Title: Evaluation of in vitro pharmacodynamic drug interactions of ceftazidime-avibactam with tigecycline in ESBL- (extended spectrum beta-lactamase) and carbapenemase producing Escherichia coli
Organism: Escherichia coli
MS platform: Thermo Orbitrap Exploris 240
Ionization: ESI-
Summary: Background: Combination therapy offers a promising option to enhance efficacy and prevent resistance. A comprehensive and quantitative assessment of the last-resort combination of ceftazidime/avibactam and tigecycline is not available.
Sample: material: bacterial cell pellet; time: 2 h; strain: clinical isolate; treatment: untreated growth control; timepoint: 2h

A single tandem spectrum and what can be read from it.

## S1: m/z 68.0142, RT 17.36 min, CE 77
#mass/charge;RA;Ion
46.9320;9;
50.0037;60;C3N-
68.0142;100;C3H2NO- (precursor)
Annotation: Likely formula C3H3NO ([M-H]-, ion C3H2NO-).
